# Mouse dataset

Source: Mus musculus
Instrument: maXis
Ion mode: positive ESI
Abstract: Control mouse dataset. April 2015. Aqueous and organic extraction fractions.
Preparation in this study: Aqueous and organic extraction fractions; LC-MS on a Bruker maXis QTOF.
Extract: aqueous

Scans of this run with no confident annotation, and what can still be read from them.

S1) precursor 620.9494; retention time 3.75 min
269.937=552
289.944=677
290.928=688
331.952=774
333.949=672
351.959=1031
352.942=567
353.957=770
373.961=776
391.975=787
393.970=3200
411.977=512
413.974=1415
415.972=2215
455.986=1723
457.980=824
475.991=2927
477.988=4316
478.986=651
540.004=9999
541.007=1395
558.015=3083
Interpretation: Reads as inorganic or metal-containing ion. Confidence 0.80.

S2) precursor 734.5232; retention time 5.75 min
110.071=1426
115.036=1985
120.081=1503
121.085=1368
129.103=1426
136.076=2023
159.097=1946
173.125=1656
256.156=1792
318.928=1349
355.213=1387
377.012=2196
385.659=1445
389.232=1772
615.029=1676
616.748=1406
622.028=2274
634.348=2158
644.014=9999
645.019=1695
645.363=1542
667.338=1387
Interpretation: Fragments with one fitting formula: 129.103 C6H13N2O+, 121.085 C5H13O3+, 120.081 C8H10N+. Possible markers: 120.081 (phenylalanine immonium).

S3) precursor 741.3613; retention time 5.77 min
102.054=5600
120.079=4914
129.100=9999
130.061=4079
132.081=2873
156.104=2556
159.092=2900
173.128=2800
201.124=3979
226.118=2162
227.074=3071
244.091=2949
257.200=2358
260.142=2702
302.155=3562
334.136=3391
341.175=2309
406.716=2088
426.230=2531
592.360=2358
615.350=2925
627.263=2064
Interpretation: Fragments with one fitting formula: 132.081 C9H10N+, 102.054 C4H8NO2+.

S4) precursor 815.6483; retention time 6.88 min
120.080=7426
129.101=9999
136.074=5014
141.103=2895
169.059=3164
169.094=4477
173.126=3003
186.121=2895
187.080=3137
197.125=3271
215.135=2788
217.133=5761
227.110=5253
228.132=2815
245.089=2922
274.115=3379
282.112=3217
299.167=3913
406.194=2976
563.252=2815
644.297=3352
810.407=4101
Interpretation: Fragments with one fitting formula: 141.103 C7H13N2O+, 120.080 C8H10N+. Possible markers: 120.080 (phenylalanine immonium).

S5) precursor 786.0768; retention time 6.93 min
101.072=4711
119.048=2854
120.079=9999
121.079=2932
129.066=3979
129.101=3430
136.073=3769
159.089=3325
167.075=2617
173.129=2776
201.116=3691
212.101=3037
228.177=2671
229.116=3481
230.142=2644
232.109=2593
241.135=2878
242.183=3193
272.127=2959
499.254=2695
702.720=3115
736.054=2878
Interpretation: Fragments with one fitting formula: 101.072 C4H9N2O+.

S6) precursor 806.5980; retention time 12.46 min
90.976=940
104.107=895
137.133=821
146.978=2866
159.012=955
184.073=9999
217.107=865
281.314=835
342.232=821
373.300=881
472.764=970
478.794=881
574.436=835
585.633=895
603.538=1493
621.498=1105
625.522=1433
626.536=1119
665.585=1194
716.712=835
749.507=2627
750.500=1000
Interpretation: Losses from the precursor: C6H12O6 to 626.536. Fragments with one fitting formula: 104.107 C5H14NO+.

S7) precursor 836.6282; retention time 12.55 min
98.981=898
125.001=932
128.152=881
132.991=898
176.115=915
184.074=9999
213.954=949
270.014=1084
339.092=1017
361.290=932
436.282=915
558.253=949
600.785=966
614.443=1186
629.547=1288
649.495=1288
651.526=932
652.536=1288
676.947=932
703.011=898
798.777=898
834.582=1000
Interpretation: Ion formula probably C47H92KNO6P+. This ion alone may not settle the call. Confidence 0.58.
Assigned peaks: 361.290 C27H37+

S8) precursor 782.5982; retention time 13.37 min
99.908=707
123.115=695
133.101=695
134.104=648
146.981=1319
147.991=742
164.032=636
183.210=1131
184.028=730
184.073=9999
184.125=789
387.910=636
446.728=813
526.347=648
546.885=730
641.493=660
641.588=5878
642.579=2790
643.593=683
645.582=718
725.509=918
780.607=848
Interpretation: Ion formula probably C45H85NO7P+.
Assigned peaks: 645.582 C42H77O4+; 642.579 C42H76NO3+; 641.588 C43H77O3+; 641.493 C37H70O6P+; 184.073 C5H15NO4P+; 183.210 C13H27+; 164.032 C8H6NO3+; 133.101 C10H13+
